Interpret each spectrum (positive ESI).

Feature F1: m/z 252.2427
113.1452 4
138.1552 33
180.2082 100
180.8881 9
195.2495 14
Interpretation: Composition C15H30N3+; not identified further. This scan alone may not settle the call. Some main peaks are unassigned, so the spectrum may be mixed. It comes off at 48.3 min.

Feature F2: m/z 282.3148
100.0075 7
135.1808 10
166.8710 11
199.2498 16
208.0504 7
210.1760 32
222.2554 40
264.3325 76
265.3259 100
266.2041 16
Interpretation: Ion formula probably C19H40N+. This scan alone may not settle the call. Some main peaks are unassigned, so the spectrum may be mixed. It comes off at 48.3 min.

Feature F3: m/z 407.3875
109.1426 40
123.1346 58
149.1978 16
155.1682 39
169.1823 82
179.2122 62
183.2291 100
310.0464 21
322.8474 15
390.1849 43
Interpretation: Composition C27H51O2+; not identified further. This scan alone may not settle the call. Some main peaks are unassigned, so the spectrum may be mixed. It comes off at 48.4 min.

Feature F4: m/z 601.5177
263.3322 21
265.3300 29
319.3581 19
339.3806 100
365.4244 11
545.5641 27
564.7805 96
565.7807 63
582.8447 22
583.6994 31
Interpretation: Ion formula probably C39H69O4+. This scan alone may not settle the call. Some main peaks are unassigned, so the spectrum may be mixed. It comes off at 48.4 min.

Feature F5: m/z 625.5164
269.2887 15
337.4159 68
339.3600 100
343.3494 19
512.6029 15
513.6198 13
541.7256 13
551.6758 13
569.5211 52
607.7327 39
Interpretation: Composition C41H69O4+; not identified further. This scan alone may not settle the call. It comes off at 48.4 min.

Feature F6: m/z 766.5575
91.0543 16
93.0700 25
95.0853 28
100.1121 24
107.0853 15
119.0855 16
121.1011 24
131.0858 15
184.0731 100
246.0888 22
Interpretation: Ion formula probably C40H81NO10P+. This scan alone may not settle the call. Confidence 0.72. It comes off at 48.4 min.
Assigned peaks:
91.0543 = C7H7+
93.0700 = C7H9+
95.0853 = C7H11+
107.0853 = C8H11+
119.0855 = C9H11+
121.1011 = C9H13+
131.0858 = C10H11+
184.0731 = C5H15NO4P+
246.0888 = C10H17NO4P+

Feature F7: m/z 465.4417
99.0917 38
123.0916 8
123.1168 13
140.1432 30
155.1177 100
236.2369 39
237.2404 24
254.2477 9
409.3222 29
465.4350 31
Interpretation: Tentative formulas, best first: C29H57N2O2+ (80% of fragment height). Under C29H57N2O2+: assigned ions: 254.2477 C16H32NO+, 236.2369 C16H30N+, 155.1177 C8H15N2O+, 140.1432 C9H18N+, 123.1168 C9H15+, 123.0916 C7H11N2+, 99.0917 C5H11N2+. It comes off at 48.4 min.

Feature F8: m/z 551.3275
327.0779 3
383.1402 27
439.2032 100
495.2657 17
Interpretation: [M+H]+ of C34H47O4P; a weak lead is bis(2,4-ditert-butylphenyl) phenyl phosphate, CC(C)(C)c1ccc(OP(=O)(Oc2ccccc2)Oc2ccc(C(C)(C)C)cc2C(C)(C)C)c(C(C)(C)C)c1 or something close to it. Likely class: Organic phosphoric acids and derivatives. Confidence 0.52. It comes off at 48.4 min.
Assigned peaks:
383.1402 = C22H24O4P+
439.2032 = C26H32O4P+
495.2657 = C30H40O4P+ (loss of C4H8)
Ranked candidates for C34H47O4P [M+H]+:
bis(2,4-ditert-butylphenyl) phenyl phosphate, CC(C)(C)c1ccc(OP(=O)(Oc2ccccc2)Oc2ccc(C(C)(C)C)cc2C(C)(C)C)c(C(C)(C)C)c1: 34%
none of these: 66%

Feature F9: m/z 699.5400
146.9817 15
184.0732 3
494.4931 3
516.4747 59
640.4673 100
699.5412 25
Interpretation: C37H77N2NaO6P+; most likely C37H77N2O6P as [M+Na]+. No structure assigned. Confidence 0.96. It comes off at 48.5 min.
Assigned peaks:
146.9817 = C2H5NaO4P+
640.4673 = C34H68NNaO6P+ (loss of C3H9N)
699.5412 = precursor

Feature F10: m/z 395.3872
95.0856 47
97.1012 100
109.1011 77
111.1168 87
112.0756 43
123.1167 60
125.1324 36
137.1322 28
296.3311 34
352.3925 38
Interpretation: C26H51O2+; most likely C26H50O2 as [M+H]+. No structure assigned. Confidence 0.73. It comes off at 48.6 min.
Assigned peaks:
95.0856 = C7H11+
97.1012 = C7H13+
109.1011 = C8H13+
111.1168 = C8H15+
123.1167 = C9H15+
125.1324 = C9H17+
137.1322 = C10H17+

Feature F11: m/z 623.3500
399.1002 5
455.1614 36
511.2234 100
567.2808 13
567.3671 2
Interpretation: Tentative formulas, best first: C44H47O3+ (75% of fragment height). It comes off at 48.6 min.

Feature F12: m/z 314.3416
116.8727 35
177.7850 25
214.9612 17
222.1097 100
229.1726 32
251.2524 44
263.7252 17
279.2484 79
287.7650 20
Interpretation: Composition C20H44NO+; not identified further. This scan alone may not settle the call. Some main peaks are unassigned, so the spectrum may be mixed. It comes off at 48.7 min.

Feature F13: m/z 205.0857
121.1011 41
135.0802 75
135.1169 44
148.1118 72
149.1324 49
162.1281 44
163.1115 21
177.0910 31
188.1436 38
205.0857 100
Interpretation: Composition C12H13O3+; not identified further. This scan alone may not settle the call. It comes off at 48.7 min.

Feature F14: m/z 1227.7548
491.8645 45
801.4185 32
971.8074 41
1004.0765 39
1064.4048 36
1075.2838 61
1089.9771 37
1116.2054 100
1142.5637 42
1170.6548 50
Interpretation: Ion formula probably C60H111N2O23+. This ion alone may not settle the call. Some main peaks are unassigned, so the spectrum may be mixed. It comes off at 48.7 min.

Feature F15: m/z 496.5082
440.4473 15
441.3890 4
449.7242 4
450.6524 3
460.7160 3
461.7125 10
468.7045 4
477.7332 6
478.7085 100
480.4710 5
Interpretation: Ion formula probably C32H66NO2+. This scan alone may not settle the call. It comes off at 48.8 min.

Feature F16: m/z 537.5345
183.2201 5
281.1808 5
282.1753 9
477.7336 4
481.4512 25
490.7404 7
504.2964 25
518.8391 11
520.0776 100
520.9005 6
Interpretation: Ion formula probably C34H69N2O2+. This scan alone may not settle the call. It comes off at 48.8 min.

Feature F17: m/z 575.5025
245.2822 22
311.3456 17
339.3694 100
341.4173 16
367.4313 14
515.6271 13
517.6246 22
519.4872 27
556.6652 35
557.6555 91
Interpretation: Ion formula probably C37H67O4+. This scan alone may not settle the call. Some main peaks are unassigned, so the spectrum may be mixed. It comes off at 48.8 min.

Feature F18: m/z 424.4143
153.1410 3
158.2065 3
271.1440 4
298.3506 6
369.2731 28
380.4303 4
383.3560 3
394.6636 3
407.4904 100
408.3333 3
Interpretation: Composition C27H54NO2+; not identified further. This scan alone may not settle the call. Some main peaks are unassigned, so the spectrum may be mixed. It comes off at 48.9 min.

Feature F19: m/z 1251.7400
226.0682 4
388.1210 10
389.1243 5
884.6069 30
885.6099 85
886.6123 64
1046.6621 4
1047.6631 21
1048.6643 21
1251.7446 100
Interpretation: Ion formula probably C60H110N2NaO23+. What was isolated is the M+2 isotope of that ion. Confidence 0.65. It comes off at 48.9 min.

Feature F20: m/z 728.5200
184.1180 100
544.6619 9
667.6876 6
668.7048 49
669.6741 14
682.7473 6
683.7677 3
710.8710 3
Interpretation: Ion formula probably C40H75NO8P+. This scan alone may not settle the call. Some main peaks are unassigned, so the spectrum may be mixed. It comes off at 48.9 min.

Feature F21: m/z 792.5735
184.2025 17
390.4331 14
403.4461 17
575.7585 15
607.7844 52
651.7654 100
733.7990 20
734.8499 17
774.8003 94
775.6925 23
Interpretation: Ion formula probably C42H83NO10P+. Some main peaks are unassigned, so the spectrum may be mixed. It comes off at 49.0 min.

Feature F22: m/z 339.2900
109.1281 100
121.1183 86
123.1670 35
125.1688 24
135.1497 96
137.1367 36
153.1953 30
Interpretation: Ion formula probably C21H39O3+. This scan alone may not settle the call. Some main peaks are unassigned, so the spectrum may be mixed. It comes off at 49.0 min.

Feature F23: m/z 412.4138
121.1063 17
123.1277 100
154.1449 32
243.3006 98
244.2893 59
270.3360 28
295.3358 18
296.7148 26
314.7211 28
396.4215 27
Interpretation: Ion formula probably C26H54NO2+. Some main peaks are unassigned, so the spectrum may be mixed. It comes off at 49.1 min.

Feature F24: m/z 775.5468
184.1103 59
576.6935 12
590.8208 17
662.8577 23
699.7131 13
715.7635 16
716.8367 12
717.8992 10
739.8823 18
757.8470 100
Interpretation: Ion formula probably C42H80O10P+. This scan alone may not settle the call. Some main peaks are unassigned, so the spectrum may be mixed. It comes off at 49.1 min.

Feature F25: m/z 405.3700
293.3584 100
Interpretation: Ion formula probably C25H50NaO2+. Some main peaks are unassigned, so the spectrum may be mixed. It comes off at 49.1 min.

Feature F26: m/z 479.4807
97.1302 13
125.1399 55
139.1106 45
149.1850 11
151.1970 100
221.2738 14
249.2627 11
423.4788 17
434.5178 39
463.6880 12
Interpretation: Ion formula probably C32H63O2+. This scan alone may not settle the call. Some main peaks are unassigned, so the spectrum may be mixed. It comes off at 49.2 min.

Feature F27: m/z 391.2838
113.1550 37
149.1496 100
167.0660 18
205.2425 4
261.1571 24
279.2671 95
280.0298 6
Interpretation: Ion formula probably C24H39O4+. This scan alone may not settle the call. Some main peaks are unassigned, so the spectrum may be mixed. It comes off at 49.2 min.

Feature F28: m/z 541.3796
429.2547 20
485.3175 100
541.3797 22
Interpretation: Ion formula probably C34H54O3P+. Confidence 0.52. It comes off at 49.3 min.
Assigned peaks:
429.2547 = C26H38O3P+
485.3175 = C30H46O3P+ (loss of C4H8)
541.3797 = precursor

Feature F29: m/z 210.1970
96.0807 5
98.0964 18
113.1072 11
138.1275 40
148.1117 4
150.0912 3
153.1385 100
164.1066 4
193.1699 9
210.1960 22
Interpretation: C12H24N3+; most likely C12H23N3 as [M+H]+. No structure assigned. Confidence 0.85. It comes off at 49.3 min.
Assigned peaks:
96.0807 = C6H10N+
98.0964 = C6H12N+
113.1072 = C6H13N2+ (loss of C6H11N)
138.1275 = C9H16N+ (loss of C3H8N2)
153.1385 = C9H17N2+ (loss of C3H7N)
193.1699 = C12H21N2+ (loss of NH3)
210.1960 = precursor

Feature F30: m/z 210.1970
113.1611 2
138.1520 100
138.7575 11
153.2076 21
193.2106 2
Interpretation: Composition C12H24N3+; not identified further. This scan alone may not settle the call. Some main peaks are unassigned, so the spectrum may be mixed. It comes off at 49.3 min.

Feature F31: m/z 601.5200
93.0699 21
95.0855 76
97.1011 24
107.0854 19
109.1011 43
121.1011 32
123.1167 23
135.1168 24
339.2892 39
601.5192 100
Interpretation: C39H69O4+; most likely C39H70O5 as [M+H-H2O]+. No structure assigned. Confidence 0.82. It comes off at 49.4 min.
Assigned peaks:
93.0699 = C7H9+
95.0855 = C7H11+
97.1011 = C7H13+
107.0854 = C8H11+
109.1011 = C8H13+
121.1011 = C9H13+
123.1167 = C9H15+
135.1168 = C10H15+
339.2892 = C21H39O3+
601.5192 = precursor

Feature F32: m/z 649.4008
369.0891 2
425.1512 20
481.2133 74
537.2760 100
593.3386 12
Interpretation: Neutral losses: C4H8 to 593.3386. Tentative formulas, best first: C40H58O5P+ (100% of fragment height). It comes off at 49.4 min.

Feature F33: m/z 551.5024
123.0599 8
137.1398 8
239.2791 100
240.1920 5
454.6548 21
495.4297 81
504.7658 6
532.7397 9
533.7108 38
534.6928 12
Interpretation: Composition C35H67O4+; not identified further. This scan alone may not settle the call. It comes off at 49.5 min.

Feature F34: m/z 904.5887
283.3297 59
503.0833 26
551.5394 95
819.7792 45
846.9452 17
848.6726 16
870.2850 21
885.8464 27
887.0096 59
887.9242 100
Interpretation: Ion formula probably C47H87NO13P+. This scan alone may not settle the call. Some main peaks are unassigned, so the spectrum may be mixed. It comes off at 49.5 min.

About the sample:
Source: Homo sapiens
Mass spectrometer: LTQ Orbitrap Velos
Study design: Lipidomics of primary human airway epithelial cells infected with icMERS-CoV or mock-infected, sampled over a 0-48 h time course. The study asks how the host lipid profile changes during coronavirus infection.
Sample metadata: material: primary human airway epithelial cells; time: 24 h; treatment: mock infection; method: lipidomics LC-MS/MS positive mode, HSS T3 column, LTQ Orbitrap Velos
Data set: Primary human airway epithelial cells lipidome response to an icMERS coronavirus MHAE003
